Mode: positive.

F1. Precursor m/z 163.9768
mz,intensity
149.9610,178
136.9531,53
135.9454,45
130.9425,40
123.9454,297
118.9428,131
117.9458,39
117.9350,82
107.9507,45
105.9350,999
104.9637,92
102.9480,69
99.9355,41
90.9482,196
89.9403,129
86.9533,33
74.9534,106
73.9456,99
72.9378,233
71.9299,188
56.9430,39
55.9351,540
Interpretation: Likely inorganic or metal-containing ion. Retention 0.9 min. Collision energy 40.

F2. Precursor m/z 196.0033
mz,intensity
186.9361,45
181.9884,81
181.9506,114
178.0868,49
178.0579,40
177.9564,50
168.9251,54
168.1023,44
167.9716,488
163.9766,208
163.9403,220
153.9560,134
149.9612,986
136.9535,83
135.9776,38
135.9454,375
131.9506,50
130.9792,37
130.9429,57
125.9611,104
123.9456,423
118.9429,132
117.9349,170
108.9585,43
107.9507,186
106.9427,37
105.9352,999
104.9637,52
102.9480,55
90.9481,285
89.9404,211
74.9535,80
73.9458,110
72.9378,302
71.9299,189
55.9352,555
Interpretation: Likely inorganic or metal-containing ion. Retention 0.9 min. Collision energy 40.

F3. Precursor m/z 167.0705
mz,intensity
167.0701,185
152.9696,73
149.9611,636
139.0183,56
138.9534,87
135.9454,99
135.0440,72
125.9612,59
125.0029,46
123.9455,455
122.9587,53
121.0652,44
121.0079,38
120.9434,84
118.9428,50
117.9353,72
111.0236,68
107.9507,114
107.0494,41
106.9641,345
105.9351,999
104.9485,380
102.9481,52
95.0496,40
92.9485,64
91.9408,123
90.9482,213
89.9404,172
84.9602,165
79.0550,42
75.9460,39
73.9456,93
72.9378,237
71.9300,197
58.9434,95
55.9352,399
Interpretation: Likely inorganic or metal-containing ion. The spectrum may be mixed. Retention 0.9 min. Collision energy 40.

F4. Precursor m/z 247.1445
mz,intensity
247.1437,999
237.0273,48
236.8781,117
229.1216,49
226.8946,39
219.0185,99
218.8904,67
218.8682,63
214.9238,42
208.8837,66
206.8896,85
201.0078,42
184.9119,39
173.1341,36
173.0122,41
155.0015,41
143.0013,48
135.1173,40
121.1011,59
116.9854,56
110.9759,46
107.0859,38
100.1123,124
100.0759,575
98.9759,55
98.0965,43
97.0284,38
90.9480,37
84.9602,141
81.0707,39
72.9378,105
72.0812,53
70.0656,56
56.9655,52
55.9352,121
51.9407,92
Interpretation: Low-mass fragments fit 135.1173 C10H15+, 121.1011 C9H13+, 107.0859 C8H11+, 100.1123 C6H14N+, 100.0759 C5H10NO+, 98.0965 C6H12N+, 81.0707 C6H9+, 72.0812 C4H10N+, 70.0656 C4H8N+. Tentative formulas, best first: C14H19N2O2+ (30% of fragment height). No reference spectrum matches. The spectrum may be mixed. Retention 0.9 min. Collision energy 40.

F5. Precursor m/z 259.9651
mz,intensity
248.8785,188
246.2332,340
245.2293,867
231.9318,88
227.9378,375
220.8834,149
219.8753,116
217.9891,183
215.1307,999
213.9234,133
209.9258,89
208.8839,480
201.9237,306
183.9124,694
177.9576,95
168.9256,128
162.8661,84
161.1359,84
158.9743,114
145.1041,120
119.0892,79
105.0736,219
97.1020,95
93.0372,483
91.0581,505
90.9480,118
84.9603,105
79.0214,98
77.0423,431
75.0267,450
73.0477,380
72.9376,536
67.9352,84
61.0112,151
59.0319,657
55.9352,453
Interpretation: Probably not a sample metabolite as such: iron adduct ion, FeC4H12O7S+. The spectrum may be mixed. Retention 0.9 min. Collision energy 40.

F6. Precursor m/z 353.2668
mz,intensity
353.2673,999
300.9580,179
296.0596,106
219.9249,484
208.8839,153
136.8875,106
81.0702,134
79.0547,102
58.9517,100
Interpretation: Low-mass fragments fit 81.0702 C6H9+, 79.0547 C6H7+. No confident formula. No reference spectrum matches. Retention 0.9 min. Collision energy 40.

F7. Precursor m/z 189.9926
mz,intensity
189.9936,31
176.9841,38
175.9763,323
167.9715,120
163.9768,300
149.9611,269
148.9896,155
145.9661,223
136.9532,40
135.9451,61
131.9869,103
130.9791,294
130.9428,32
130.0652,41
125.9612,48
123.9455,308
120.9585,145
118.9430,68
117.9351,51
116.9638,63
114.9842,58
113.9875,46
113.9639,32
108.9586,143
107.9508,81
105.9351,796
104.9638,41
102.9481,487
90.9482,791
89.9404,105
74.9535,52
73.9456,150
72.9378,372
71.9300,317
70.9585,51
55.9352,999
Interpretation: Likely inorganic or metal-containing ion. Retention 0.9 min. Collision energy 40.

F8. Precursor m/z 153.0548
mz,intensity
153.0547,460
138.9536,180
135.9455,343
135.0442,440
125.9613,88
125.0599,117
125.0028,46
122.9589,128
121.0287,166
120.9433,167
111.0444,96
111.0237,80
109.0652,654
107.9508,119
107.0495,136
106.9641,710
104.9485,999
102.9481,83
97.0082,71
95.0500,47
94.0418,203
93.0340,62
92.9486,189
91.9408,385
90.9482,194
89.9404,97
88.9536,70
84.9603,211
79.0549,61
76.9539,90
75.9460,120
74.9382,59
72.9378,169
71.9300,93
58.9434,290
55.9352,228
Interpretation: C8H9O3+; most likely C8H8O3 as [M+H]+. No structure assigned. Much of the strong signal is not assigned to this ion. The spectrum may be mixed. Retention 0.9 min. Collision energy 40.

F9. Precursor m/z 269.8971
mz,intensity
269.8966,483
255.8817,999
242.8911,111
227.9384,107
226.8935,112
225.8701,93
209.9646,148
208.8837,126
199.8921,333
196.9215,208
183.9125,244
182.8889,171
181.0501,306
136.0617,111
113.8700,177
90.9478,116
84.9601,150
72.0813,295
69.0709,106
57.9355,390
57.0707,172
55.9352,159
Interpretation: Likely inorganic or metal-containing ion. The spectrum may be mixed. Retention 0.9 min. Collision energy 40.

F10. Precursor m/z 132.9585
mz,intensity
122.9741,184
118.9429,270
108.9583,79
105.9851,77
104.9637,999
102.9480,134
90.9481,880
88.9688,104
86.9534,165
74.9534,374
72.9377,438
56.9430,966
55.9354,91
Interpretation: Likely inorganic or metal-containing ion. Retention 0.9 min. Collision energy 40.

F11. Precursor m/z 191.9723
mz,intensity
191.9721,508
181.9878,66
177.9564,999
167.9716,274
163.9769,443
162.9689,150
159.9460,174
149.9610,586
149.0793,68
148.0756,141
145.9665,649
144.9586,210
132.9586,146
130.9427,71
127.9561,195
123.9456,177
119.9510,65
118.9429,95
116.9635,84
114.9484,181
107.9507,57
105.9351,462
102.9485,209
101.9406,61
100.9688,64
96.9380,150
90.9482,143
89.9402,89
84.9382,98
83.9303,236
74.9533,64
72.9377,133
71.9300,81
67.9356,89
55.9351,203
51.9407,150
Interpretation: Likely inorganic or metal-containing ion. The spectrum may be mixed. Retention 0.9 min. Collision energy 40.

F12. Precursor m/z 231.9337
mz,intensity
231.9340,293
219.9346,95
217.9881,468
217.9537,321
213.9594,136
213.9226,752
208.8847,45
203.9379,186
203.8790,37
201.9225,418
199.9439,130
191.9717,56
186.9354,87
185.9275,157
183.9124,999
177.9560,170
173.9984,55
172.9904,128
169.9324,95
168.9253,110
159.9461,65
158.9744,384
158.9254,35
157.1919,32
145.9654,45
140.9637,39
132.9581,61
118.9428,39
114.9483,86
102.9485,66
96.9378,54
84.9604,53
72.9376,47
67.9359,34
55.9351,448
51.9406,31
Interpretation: Likely inorganic or metal-containing ion. The spectrum may be mixed. Retention 0.9 min. Collision energy 40.

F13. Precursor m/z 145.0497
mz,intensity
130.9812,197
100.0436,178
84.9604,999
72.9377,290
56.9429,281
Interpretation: Best ion formula, uncertain: C6H9O4+. Much of the strong signal is not assigned to this ion. The spectrum may be mixed. Retention 0.9 min. Collision energy 40.

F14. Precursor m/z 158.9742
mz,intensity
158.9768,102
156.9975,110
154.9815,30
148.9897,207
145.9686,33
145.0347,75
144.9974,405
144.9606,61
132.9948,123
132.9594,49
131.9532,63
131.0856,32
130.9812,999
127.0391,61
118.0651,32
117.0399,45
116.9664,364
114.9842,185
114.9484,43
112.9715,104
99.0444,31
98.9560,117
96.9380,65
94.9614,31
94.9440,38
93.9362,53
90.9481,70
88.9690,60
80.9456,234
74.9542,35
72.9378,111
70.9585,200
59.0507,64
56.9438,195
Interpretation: Likely inorganic or metal-containing ion. The spectrum may be mixed. Retention 0.9 min. Collision energy 40.

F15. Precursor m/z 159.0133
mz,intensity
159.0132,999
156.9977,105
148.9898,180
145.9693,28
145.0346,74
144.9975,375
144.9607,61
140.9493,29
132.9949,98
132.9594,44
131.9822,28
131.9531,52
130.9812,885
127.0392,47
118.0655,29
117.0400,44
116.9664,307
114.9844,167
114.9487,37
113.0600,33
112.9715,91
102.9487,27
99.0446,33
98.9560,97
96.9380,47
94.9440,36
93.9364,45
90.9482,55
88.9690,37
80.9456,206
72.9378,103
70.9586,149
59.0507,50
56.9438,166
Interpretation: Likely inorganic or metal-containing ion. The spectrum may be mixed. Retention 0.9 min. Collision energy 40.

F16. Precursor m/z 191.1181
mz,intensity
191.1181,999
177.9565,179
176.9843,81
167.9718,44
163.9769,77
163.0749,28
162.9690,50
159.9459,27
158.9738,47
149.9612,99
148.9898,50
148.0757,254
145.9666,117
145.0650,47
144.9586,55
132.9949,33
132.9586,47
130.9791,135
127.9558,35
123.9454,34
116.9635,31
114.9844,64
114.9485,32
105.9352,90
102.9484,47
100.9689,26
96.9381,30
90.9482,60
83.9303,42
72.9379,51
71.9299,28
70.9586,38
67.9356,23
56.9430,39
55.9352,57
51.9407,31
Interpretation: Likely inorganic or metal-containing ion. The spectrum may be mixed. Retention 0.9 min. Collision energy 40.

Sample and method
Species: Triticum aestivum
Acquired on: Thermo Q Exactive HF-X Orbitrap
Sample: extract: 80% methanol; method: positive polarity, C18; material: grain; strain: Zhengmai 7698; chromatography: Reversed phase; Thermo Hypersil GOLD C18 (100 x 2.1mm, 1.9um); sample source: wheat grains
Data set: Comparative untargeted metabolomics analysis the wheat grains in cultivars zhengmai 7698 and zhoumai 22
